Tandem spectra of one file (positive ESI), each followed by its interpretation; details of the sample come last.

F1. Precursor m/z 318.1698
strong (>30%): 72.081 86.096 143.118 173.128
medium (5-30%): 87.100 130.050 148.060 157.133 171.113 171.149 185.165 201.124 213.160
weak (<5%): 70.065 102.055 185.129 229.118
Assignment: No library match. Formula: undetermined. Fragments with one fitting formula: 130.050 C5H8NO3+, 86.096 C5H12N+, 72.081 C4H10N+. Commonly read as 86.096 (leucine or isoleucine immonium), though other structures fit. Retention time: 36 s.

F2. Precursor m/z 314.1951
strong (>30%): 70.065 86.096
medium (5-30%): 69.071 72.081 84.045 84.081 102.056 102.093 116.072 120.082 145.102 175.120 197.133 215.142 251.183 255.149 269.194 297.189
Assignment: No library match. Ranked ion formulas (unconfirmed): C16H28NO5+, score 0.41. Fragments with one fitting formula: 145.102 C11H13+, 102.056 C4H8NO2+, 86.096 C5H12N+, 84.081 C5H10N+, 84.045 C4H6NO+, 72.081 C4H10N+, 70.065 C4H8N+, 69.071 C5H9+. Commonly read as 86.096 (leucine or isoleucine immonium), 70.065 (proline immonium), though other structures fit. Retention time: 126 s.

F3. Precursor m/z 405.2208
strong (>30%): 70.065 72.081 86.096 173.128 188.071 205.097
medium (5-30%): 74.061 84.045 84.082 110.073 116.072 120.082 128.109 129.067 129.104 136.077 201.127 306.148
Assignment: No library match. Formula: undetermined. Fragments with one fitting formula: 86.096 C5H12N+, 84.082 C5H10N+, 84.045 C4H6NO+, 74.061 C3H8NO+, 72.081 C4H10N+, 70.065 C4H8N+. Commonly read as 86.096 (leucine or isoleucine immonium), 84.045 (glutamate or glutamine fragment), 70.065 (proline immonium), though other structures fit. Retention time: 140 s.

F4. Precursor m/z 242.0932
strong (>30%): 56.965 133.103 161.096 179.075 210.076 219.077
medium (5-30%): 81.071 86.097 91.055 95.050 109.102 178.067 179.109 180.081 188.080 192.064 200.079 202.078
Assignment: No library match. Formula: undetermined. Fragments with one fitting formula: 109.102 C8H13+, 95.050 C6H7O+, 91.055 C7H7+, 86.097 C5H12N+, 81.071 C6H9+. Commonly read as 91.055 (benzyl or tropylium), 86.097 (leucine or isoleucine immonium), though other structures fit. Retention time: 159 s.

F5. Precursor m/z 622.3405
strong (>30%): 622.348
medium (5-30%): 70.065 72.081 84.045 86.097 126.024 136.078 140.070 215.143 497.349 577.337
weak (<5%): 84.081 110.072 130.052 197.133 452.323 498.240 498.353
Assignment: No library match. Formula: undetermined. Fragments with one fitting formula: 86.097 C5H12N+, 84.081 C5H10N+, 84.045 C4H6NO+, 72.081 C4H10N+, 70.065 C4H8N+. Commonly read as 86.097 (leucine or isoleucine immonium), 84.081 (lysine or pipecolate immonium), 84.045 (glutamate or glutamine fragment), though other structures fit. Retention time: 161 s.

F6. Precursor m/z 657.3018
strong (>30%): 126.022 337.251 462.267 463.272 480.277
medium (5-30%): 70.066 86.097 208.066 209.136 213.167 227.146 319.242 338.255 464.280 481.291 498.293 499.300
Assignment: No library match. Formula: undetermined. Fragments with one fitting formula: 86.097 C5H12N+, 70.066 C4H8N+. Retention time: 196 s.

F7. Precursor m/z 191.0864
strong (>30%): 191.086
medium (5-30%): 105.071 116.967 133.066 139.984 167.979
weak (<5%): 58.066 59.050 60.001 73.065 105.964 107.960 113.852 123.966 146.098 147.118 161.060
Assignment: Best ion formula, uncertain: C15H11+. May be an in-source fragment. Retention time: 229 s.

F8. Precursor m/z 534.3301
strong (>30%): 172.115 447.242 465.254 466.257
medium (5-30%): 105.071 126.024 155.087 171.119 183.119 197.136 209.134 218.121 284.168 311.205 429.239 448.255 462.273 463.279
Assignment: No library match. Formula: undetermined. Retention time: 240 s.

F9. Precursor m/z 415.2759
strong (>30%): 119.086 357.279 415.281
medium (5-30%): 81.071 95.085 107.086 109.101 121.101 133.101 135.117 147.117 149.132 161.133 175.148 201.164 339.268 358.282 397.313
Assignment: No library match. Formula: undetermined. Fragments with one fitting formula: 161.133 C12H17+, 149.132 C11H17+, 147.117 C11H15+, 135.117 C10H15+, 133.101 C10H13+, 121.101 C9H13+, 119.086 C9H11+, 109.101 C8H13+, 107.086 C8H11+, 95.085 C7H11+, 81.071 C6H9+. Retention time: 284 s.

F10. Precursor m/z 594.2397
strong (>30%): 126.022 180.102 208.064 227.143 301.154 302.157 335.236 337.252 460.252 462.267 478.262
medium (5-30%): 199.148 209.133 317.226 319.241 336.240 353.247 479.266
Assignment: Best ion formula, uncertain: C26H44NO10S2+. Retention time: 321 s.
Fragment ions: 126.022: C2H8NO3S+ | 180.102: C10H14NO2+ | 199.148: C15H19+ | 208.064: C7H14NO4S+ | 209.133: C16H17+ | 227.143: C16H19O+ | 317.226: C24H29+ | 319.241: C24H31+ | 335.236: C24H31O+ | 337.252: C24H33O+ | 353.247: C24H33O2+ | 460.252: C22H38NO9+ (loss of C4H6OS2) | 462.267: C22H40NO9+ (loss of C4H4OS2) | 478.262: C22H40NO10+ (loss of C4H4S2)
Ranked candidates for C26H43NO10S2 [M+H]+: 0.30 CC(CCC(=O)NCCS(=O)(=O)O)C1CCC2C3C(O)C=C4CC(OS(=O)(=O)O)CCC4(C)C3CC(O)C12C | 0.70 not listed

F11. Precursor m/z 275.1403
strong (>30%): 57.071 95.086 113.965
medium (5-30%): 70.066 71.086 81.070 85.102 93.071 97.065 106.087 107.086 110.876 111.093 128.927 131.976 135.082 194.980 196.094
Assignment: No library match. Formula: undetermined. Fragments with one fitting formula: 107.086 C8H11+, 106.087 C4H12NO2+, 97.065 C6H9O+, 95.086 C7H11+, 93.071 C7H9+, 85.102 C6H13+, 81.070 C6H9+, 71.086 C5H11+, 70.066 C4H8N+, 57.071 C4H9+. Commonly read as 70.066 (proline immonium), though other structures fit. Retention time: 338 s.

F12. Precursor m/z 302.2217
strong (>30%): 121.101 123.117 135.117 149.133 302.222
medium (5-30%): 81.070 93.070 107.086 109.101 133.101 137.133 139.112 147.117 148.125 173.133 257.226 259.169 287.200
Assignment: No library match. Ranked ion formulas (unconfirmed): C18H28N3O+, score 0.57. The first would be C18H27N3O as [M+H]+. Under C18H28N3O+: peaks explained: 173.133 C13H17+, 149.133 C11H17+, 147.117 C11H15+, 139.112 C9H15O+, 137.133 C10H17+, 135.117 C10H15+, 133.101 C10H13+, 123.117 C9H15+, 121.101 C9H13+, 109.101 C8H13+, 107.086 C8H11+, 93.070 C7H9+, 81.070 C6H9+. Retention time: 340 s.

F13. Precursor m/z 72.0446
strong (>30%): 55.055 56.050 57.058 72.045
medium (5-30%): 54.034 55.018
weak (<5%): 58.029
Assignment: Ion formula C3H6NO+; adduct and structure open. May be an in-source fragment. Retention time: 355 s.

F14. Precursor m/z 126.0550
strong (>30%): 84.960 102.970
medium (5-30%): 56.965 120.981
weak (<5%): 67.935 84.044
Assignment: Best ion formula, uncertain: C6H8NO2+. May be an in-source fragment. Some main peaks are unassigned, so the spectrum may be mixed. Retention time: 511 s.

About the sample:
Organism or sample type: Mus musculus
Instrument: Q-Exactive
Study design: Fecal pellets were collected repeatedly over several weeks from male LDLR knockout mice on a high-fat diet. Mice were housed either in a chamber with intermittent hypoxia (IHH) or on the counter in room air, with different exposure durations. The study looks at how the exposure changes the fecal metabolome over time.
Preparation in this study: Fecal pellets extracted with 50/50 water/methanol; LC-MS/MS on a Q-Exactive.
Treatment: intermittent hypoxia (IHH)
Time: collection 8
Dose: 8 weeks
Setting: In chamber
Material: feces
Cage: 1
Genotype: LDLR knockout
Extract: 50/50 water/methanol
Latitude and longitude as deposited: 32.84 N, 117.26 W
Medium: high-fat diet
Title: Mouse Fecal Metabolites
Tags: Mouse, Fecal, Feces
